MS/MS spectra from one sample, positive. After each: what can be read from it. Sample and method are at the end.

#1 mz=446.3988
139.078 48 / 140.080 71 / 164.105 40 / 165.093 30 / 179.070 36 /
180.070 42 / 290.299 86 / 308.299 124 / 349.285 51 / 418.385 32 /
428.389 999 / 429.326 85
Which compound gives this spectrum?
Precursor loses H2O to 428.389. Candidate ion formulas, none certain: C29H52NO2+ 0.84. If right, neutral C29H51NO2, [M+H]+. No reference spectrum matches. Retention time: 5.1 min.

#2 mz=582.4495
161.137 31 / 369.352 999 "C27H45+" / 370.358 56 / 564.439 35 / 565.442 140
What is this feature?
Tentative composition C37H60NO4+. Class: Steroids and steroid derivatives. Retention time: 6.5 min.

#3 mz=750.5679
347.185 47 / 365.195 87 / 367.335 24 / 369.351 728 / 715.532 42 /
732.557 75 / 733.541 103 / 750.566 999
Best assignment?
Candidate ion formulas, none certain: C47H76NO6+ 0.51. Under C47H76NO6+: fragment formulas: 733.541 C47H73O6+, 732.557 C47H74NO5+, 715.532 C47H71O5+, 369.351 C27H45+, 365.195 C20H29O6+, 347.185 C20H27O5+. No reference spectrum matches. Retention time: 7.1 min.

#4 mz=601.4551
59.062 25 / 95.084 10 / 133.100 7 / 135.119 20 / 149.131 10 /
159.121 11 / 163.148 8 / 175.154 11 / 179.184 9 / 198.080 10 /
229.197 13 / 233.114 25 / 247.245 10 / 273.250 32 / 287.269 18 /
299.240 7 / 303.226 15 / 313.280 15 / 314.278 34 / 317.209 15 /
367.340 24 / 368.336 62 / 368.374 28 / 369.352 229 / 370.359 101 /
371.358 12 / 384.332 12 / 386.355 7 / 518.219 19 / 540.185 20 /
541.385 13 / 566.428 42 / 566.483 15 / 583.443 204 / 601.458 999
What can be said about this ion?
Tentative composition C36H61N2O5+. Retention time: 5.2 min.

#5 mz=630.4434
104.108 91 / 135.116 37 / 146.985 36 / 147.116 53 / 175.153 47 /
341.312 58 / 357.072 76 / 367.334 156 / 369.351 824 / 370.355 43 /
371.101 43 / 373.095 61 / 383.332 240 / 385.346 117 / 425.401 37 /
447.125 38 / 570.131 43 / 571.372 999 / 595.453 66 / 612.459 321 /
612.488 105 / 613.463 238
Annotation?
Precursor loses C3H9N to 571.372. Fragments with one fitting formula: 104.108 C5H14NO+. No formula scored well. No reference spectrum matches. Retention time: 5.2 min.

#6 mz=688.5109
147.117 50 "C11H15+" / 229.191 65 / 243.221 27 / 285.137 29 / 287.269 29 /
339.281 67 / 369.353 860 "C27H45+" / 370.357 168 / 371.352 58 "C23H47O3+" / 372.753 33 /
628.476 43 / 635.460 110 / 653.484 195 / 670.500 138 / 671.468 55 /
688.512 999 "C39H71NNaO7+ (precursor)"
Best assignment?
Tentative composition C39H71NNaO7+. This ion alone may not settle the call. Retention time: 5.6 min.

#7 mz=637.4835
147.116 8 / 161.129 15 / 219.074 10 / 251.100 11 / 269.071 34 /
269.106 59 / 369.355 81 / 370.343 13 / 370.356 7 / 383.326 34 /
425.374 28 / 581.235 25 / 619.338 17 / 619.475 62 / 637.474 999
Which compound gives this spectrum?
Precursor loses H2O to 619.475. Fragments with one fitting formula: 161.129 C7H17N2O2+. No formula scored well. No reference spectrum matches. Retention time: 5.5 min.

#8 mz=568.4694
183.102 30 / 369.351 999 "C27H45+" / 383.367 147 "C28H47+" / 550.553 44 / 551.445 61 /
568.469 209 "C37H62NO3+ (precursor)"
Identity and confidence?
Ion C37H62NO3+, likely [M+NH4]+ of C37H58O3; structure open. Class: Steroids and steroid derivatives. Retention time: 7.6 min.

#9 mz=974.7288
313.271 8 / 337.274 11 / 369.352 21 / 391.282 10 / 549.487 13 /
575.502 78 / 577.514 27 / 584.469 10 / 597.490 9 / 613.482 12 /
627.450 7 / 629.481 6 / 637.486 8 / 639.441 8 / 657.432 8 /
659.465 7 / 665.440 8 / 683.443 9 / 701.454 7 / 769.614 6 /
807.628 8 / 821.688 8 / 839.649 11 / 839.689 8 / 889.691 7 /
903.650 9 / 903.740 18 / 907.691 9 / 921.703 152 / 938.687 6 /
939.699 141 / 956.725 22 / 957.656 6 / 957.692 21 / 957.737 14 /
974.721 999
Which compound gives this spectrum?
Precursor loses H2O to 956.725, H2O + NH3 to 939.699. No formula scored well. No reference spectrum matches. Retention time: 7.5 min.

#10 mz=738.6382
161.133 31 / 299.201 46 "C20H27O2+" / 317.211 83 "C20H29O3+" / 335.222 101 "C20H31O4+" / 367.335 37 /
369.352 999 "C27H45+" / 685.553 91 / 703.565 140 / 721.573 63
What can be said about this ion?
Tentative composition C48H84NO4+. Class: Steroids and steroid derivatives. Retention time: 7.4 min.
Possible structures for C48H80O4 [M+NH4]+ (probability): CCCCCC1CCC(C2CCC(OC(=O)CCC(=O)OC3CCC4(C)C(=CCC5C4CCC4(C)C(C(C)CCCC(C)C)CCC54)C3)CC2)CC1: 31% | other: 69%

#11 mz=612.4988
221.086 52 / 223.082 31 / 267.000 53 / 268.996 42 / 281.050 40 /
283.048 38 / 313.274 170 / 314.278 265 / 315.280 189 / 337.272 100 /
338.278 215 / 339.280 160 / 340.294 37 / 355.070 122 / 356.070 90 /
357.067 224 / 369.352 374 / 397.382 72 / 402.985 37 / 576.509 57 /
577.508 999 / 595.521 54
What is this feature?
Tentative composition C39H66NO4+. This scan alone may not settle the call. Some main peaks are unassigned, so the spectrum may be mixed. Retention time: 7.6 min.

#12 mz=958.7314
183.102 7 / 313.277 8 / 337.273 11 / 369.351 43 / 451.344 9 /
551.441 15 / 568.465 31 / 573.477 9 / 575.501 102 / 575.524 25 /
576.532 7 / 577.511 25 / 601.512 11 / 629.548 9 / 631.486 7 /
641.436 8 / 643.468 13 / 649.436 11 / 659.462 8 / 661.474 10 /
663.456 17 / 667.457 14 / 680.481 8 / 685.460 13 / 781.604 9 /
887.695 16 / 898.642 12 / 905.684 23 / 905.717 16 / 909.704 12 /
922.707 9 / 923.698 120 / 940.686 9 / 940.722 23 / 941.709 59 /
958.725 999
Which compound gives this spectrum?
Precursor loses NH3 to 941.709, H2O to 940.722, H2O + NH3 to 923.698. No formula scored well. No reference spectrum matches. Retention time: 7.6 min.

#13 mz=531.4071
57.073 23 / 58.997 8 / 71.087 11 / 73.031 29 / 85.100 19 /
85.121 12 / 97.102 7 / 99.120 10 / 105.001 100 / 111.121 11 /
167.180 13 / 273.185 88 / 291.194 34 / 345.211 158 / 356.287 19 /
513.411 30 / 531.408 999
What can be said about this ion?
Fragments with one fitting formula: 167.180 C12H23+. Candidate ion formulas, none certain: C30H59O5S+ 0.21. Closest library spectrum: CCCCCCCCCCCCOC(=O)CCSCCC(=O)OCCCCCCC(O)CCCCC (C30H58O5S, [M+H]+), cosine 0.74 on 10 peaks; too weak to name it. Retention time: 5.6 min.

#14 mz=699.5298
147.121 18 / 161.137 17 / 243.209 14 / 317.208 130 "C15H29N2O5+" / 331.193 18 "C20H27O4+" /
331.212 13 / 365.315 21 / 367.335 49 / 367.352 17 / 368.344 50 "C27H44+•" /
369.354 307 "C27H45+" / 370.354 86 / 383.330 418 "C27H43O+" / 384.328 29 "C26H42NO+" / 398.382 45 /
548.409 30 / 601.534 40 "C38H69N2O3+ (loss of C4H2O3)" / 650.516 14 / 657.418 19 / 664.503 33 /
681.528 24 / 682.481 76 / 682.533 71 "C42H70N2O5+•" / 699.536 999 "C42H71N2O6+ (precursor)"
Identity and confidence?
Tentative composition C42H71N2O6+. Retention time: 6.6 min.

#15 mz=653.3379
117.010 8 / 189.030 9 / 241.066 13 / 245.101 6 / 259.009 7 /
285.144 7 / 297.124 6 / 323.180 6 "C25H23+" / 353.189 26 / 361.092 12 /
369.179 7 / 383.197 25 / 391.107 38 "C16H25O7P2+" / 401.212 15 / 417.154 9 /
447.170 129 "C20H33O7P2+" / 549.264 6 / 597.268 12 / 636.470 9 / 653.336 999 "C34H55O8P2+ (precursor)"
Which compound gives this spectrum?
Tentative composition C34H55O8P2+. Retention time: 4.6 min.

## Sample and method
Organism: Rattus norvegicus
Study design: Plasma metabolomics of high and low capacity running rats fed ad libitum or calorie restricted (40%) for one year. Animals were sampled fed or fasted. The aim is to link caloric restriction effects to intrinsic oxidative capacity.
Genotype: low capacity runner
Material: plasma
Treatment: ad libitum feeding
Feeding state: Fast
Method: reversed phase LC-QTOF
Time: 52 weeks of diet
Title: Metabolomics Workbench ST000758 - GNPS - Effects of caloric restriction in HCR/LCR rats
